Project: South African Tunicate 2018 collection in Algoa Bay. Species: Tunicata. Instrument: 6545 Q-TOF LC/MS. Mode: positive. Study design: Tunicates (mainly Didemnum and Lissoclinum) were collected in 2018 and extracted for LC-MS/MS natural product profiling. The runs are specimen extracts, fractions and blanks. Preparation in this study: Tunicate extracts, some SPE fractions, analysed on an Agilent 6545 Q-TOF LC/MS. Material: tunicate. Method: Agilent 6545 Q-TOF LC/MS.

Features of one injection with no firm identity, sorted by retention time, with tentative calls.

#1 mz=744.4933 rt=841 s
# Abundant [over 20%]
55.0548 [C4H7+], 67.0549 [C5H7+], 79.0552, 81.0691 [C6H9+], 95.0855 [C7H11+], 97.1004 [C7H13+], 129.0683, 135.1158 [C10H15+], 184.0730
# Less abundant [5 to 20%]
60.0813 [C3H10N+], 83.0847 [C6H11+], 86.0968 [C5H12N+], 98.9848, 111.1168 [C8H15+], 120.9655, 143.0888, 145.1006 [C11H13+], 166.0099
Annotation: The ion is C41H72NNaO7P+. Likely class: Glycerophospholipids. A better scan would help confirm this.

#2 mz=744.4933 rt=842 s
# Abundant [over 20%]
57.0699 [C4H9+], 120.9654, 164.0086 [C2H8NNaO4P+], 168.0782, 184.0729, 462.2047
# Less abundant [5 to 20%]
57.0336 [C3H5O+], 85.1004 [C6H13+], 95.0851 [C7H11+], 98.1034, 109.1013 [C8H13+], 173.1317 [C13H17+], 262.2577, 582.4990, 605.4818, 606.4935, 622.4891, 701.4521 [C39H67NaO7P+ (loss of C2H5N)]
Annotation: Best ion formula, uncertain: C41H72NNaO7P+.

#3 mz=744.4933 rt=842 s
# Abundant [over 20%]
57.0705 [C4H9+], 67.0550 [C5H7+], 85.1000, 91.0541 [C7H7+], 95.0851 [C7H11+], 97.1004 [C7H13+], 105.0685, 107.0850 [C8H11+], 119.0836, 120.9660, 184.0730, 185.0767
# Less abundant [5 to 20%]
57.0331 [C3H5O+], 81.0681, 86.0960 [C5H12N+], 93.0697 [C7H9+], 124.9995, 131.0857 [C10H11+]
Annotation: The ion is C41H72NNaO7P+. A better scan would help confirm this.

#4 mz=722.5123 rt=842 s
# Abundant [over 20%]
55.0545 [C4H7+], 57.0702 [C4H9+], 67.0537 [C5H7+], 69.0329 [C4H5O+], 71.0848 [C5H11+], 79.0537 [C6H7+], 81.0687, 85.0643 [C5H9O+], 85.0993, 91.0537 [C7H7+], 93.0694 [C7H9+], 95.0852 [C7H11+], 107.0842, 148.1182, 177.1278 [C12H17O+], 185.1318 [C14H17+], 266.2840 [C18H36N+], 279.2691 [C19H35O+]
Annotation: Best ion formula, uncertain: C41H73NO7P+. Likely class: Glycerophospholipids.

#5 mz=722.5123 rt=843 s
# Abundant [over 20%]
55.0541 [C4H7+], 57.0341 [C3H5O+], 57.0692 [C4H9+], 67.0541 [C5H7+], 71.0863 [C5H11+], 77.0380 [C6H5+], 79.0542 [C6H7+], 81.0702 [C6H9+], 82.0725, 91.0542 [C7H7+], 93.0698 [C7H9+], 95.0862 [C7H11+], 105.0701 [C8H9+], 121.1010 [C9H13+], 266.2846 [C18H36N+]
# Less abundant [5 to 20%]
83.0849 [C6H11+], 131.0854 [C10H11+], 171.1162 [C13H15+]
Annotation: The ion is C41H73NO7P+. A better scan would help confirm this.

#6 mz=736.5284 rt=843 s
# Abundant [over 20%]
55.0543 [C4H7+], 67.0545 [C5H7+], 69.0331 [C4H5O+], 79.0545 [C6H7+], 81.0689 [C6H9+], 86.0967 [C5H12N+], 95.0861 [C7H11+], 105.0687, 124.9991 [C2H6O4P+], 133.1001, 184.0724
# Less abundant [5 to 20%]
55.0186 [C3H3O+], 69.0692 [C5H9+], 83.0855 [C6H11+], 91.0541 [C7H7+], 93.0680, 131.0852 [C10H11+], 146.9798
Annotation: Best ion formula, uncertain: C42H75NO7P+. Likely class: Glycerophospholipids. A better scan would help confirm this.

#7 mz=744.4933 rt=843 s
# Abundant [over 20%]
57.0343 [C3H5O+], 57.0699 [C4H9+], 67.0540 [C5H7+], 71.0723, 79.0535 [C6H7+], 83.0843, 91.0551 [C7H7+], 93.0681, 120.9656, 135.1179, 145.9984 [C2H6NNaO3P+], 164.0090 [C2H8NNaO4P+], 184.0730, 185.1308, 279.2671, 461.2037 [C23H35NaO6P+], 603.4697, 604.4749
Annotation: The ion is C41H72NNaO7P+. A better scan would help confirm this.

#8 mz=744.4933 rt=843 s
# Abundant [over 20%]
57.0699 [C4H9+], 60.0794, 69.0336 [C4H5O+], 69.0695 [C5H9+], 81.0706 [C6H9+], 83.0853 [C6H11+], 86.0953, 97.0636, 97.1005 [C7H13+], 105.0679, 117.0673, 120.9665, 184.0723
# Less abundant [5 to 20%]
55.0542 [C4H7+], 67.0527, 95.0868, 119.0853 [C9H11+], 125.0024
Annotation: The ion is C41H72NNaO7P+. A better scan would help confirm this.

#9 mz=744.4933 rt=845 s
# Abundant [over 20%]
184.0722, 744.4940 [C41H72NNaO7P+ precursor]
# Less abundant [5 to 20%]
120.9655, 164.0078 [C2H8NNaO4P+], 701.4456
# Low abundance [up to 5%]
57.0336 [C3H5O+], 135.1153, 186.0737 [C6H13NNaO4+], 359.2591 [C23H35O3+], 364.2634 [C25H34NO+], 381.2355, 386.2442, 417.2361 [C19H39NaO6P+], 603.4705, 604.4770, 702.4574, 703.4641 [C39H69NaO7P+ (loss of C2H3N)], 704.4667
Annotation: Best ion formula, uncertain: C41H72NNaO7P+. Likely class: Glycerophospholipids.

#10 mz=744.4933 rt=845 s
# Abundant [over 20%]
55.0183 [C3H3O+], 55.0545 [C4H7+], 57.0697 [C4H9+], 67.0535 [C5H7+], 69.0692 [C5H9+], 79.0543 [C6H7+], 83.0843, 85.1007 [C6H13+], 93.0689 [C7H9+], 120.9654, 151.1487 [C11H19+], 164.0100, 184.0728, 185.0771
# Less abundant [5 to 20%]
69.0328 [C4H5O+], 71.0848 [C5H11+], 86.0958 [C5H12N+], 148.0842
Annotation: The ion is C41H72NNaO7P+. A better scan would help confirm this.

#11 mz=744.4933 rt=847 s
# Abundant [over 20%]
55.0546 [C4H7+], 57.0697 [C4H9+], 67.0533 [C5H7+], 69.0706 [C5H9+], 71.0863 [C5H11+], 79.0541 [C6H7+], 81.0693 [C6H9+], 86.0963 [C5H12N+], 119.0855 [C9H11+], 120.9655, 164.0073 [C2H8NNaO4P+], 184.0749
# Less abundant [5 to 20%]
69.0335 [C4H5O+], 95.0857 [C7H11+], 107.0862 [C8H11+], 109.1020 [C8H13+], 135.1154, 176.9907
Annotation: The ion is C41H72NNaO7P+. A better scan would help confirm this.

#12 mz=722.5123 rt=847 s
# Abundant [over 20%]
55.0540 [C4H7+], 57.0340 [C3H5O+], 57.0701 [C4H9+], 67.0543 [C5H7+], 69.0341 [C4H5O+], 69.0704 [C5H9+], 79.0545 [C6H7+], 81.0698 [C6H9+], 91.0538 [C7H7+], 93.0692 [C7H9+], 95.0850 [C7H11+], 97.1005 [C7H13+], 107.0859 [C8H11+], 117.0681, 119.0855 [C9H11+], 121.0992, 131.0849 [C10H11+], 133.1002 [C10H13+]
Annotation: Best ion formula, uncertain: C41H73NO7P+.

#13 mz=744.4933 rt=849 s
# Abundant [over 20%]
55.0546 [C4H7+], 57.0340 [C3H5O+], 57.0703 [C4H9+], 69.0338 [C4H5O+], 79.0543 [C6H7+], 81.0688, 86.0963 [C5H12N+], 91.0538 [C7H7+], 93.0690 [C7H9+], 97.1004 [C7H13+], 120.9658, 125.0002, 164.0091 [C2H8NNaO4P+], 184.0729
# Less abundant [5 to 20%]
94.0710, 95.0867, 105.0677, 121.1019 [C9H13+]
Annotation: The ion is C41H72NNaO7P+. A better scan would help confirm this.

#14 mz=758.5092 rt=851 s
# Abundant [over 20%]
715.4655 [C40H69NaO7P+ (loss of C2H5N)], 758.5092 [C42H74NNaO7P+ precursor]
# Less abundant [5 to 20%]
164.0068, 184.0729, 716.4699
# Low abundance [up to 5%]
69.0358, 69.0703 [C5H9+], 95.0845 [C7H11+], 145.9978 [C2H6NNaO3P+], 185.0755, 350.2005, 567.4451, 617.4547, 617.4882, 618.4983, 637.4802, 699.5154, 717.4684 [C39H69NNaO7P+•]
Annotation: Best ion formula, uncertain: C42H74NNaO7P+.

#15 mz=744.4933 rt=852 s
# Abundant [over 20%]
57.0343 [C3H5O+], 69.0340 [C4H5O+], 71.0863 [C5H11+], 120.9655, 164.0076 [C2H8NNaO4P+], 184.0735, 279.2683 [C19H35O+]
# Less abundant [5 to 20%]
57.0703 [C4H9+], 69.0700 [C5H9+], 81.0692 [C6H9+], 85.1003 [C6H13+], 93.0684, 95.0843, 97.1003 [C7H13+], 461.2068 [C23H35NaO6P+], 603.4725, 604.4754, 703.4652 [C39H69NaO7P+ (loss of C2H3N)]
Annotation: The ion is C41H72NNaO7P+.

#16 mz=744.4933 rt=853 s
# Abundant [over 20%]
57.0702 [C4H9+], 69.0692 [C5H9+], 71.0852 [C5H11+], 86.0963 [C5H12N+], 91.0535 [C7H7+], 93.0697 [C7H9+], 120.9656, 184.0734
# Less abundant [5 to 20%]
55.0546 [C4H7+], 60.0809 [C3H10N+], 69.0334 [C4H5O+], 79.0542 [C6H7+], 83.0859 [C6H11+], 95.0855 [C7H11+], 105.0688 [C8H9+], 133.0989, 145.9974 [C2H6NNaO3P+], 164.0100
Annotation: The ion is C41H72NNaO7P+. Likely class: Glycerophospholipids. A better scan would help confirm this.

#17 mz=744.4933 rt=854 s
# Abundant [over 20%]
55.0542 [C4H7+], 57.0699 [C4H9+], 67.0546 [C5H7+], 69.0697 [C5H9+], 71.0850 [C5H11+], 79.0536 [C6H7+], 81.0694 [C6H9+], 93.0683, 120.9654, 125.0000, 184.0731, 185.0766
# Less abundant [5 to 20%]
85.1015 [C6H13+], 86.1030, 95.0839, 97.0644 [C6H9O+], 105.0701 [C8H9+], 164.0094
Annotation: The ion is C41H72NNaO7P+. A better scan would help confirm this.

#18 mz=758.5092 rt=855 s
# Abundant [over 20%]
120.9655, 145.9986 [C2H6NNaO3P+], 164.0076 [C2H8NNaO4P+], 184.0730, 461.2055 [C23H35NaO6P+], 618.4938
# Less abundant [5 to 20%]
69.0340 [C4H5O+], 69.0687, 79.0534 [C6H7+], 83.0854 [C6H11+], 86.0956 [C5H12N+], 91.0535 [C7H7+], 93.0687, 95.0838, 97.0640 [C6H9O+], 185.0761, 617.4890 [C40H66NaO3+], 716.4737 [C40H70NaO7P+•]
Annotation: Best ion formula, uncertain: C42H74NNaO7P+. A better scan would help confirm this.

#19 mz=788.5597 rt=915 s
# Abundant [over 20%]
184.0732, 729.4824 [C41H71NaO7P+ (loss of C3H9N)], 788.5593 [C44H80NNaO7P+ precursor]
# Less abundant [5 to 20%]
86.0962 [C5H12N+], 146.9816 [C2H5NaO4P+], 730.4860
# Low abundance [up to 5%]
57.0335, 57.0699, 85.1015 [C6H13+], 357.1515, 605.4880, 731.4875
Annotation: Best ion formula, uncertain: C44H80NNaO7P+.
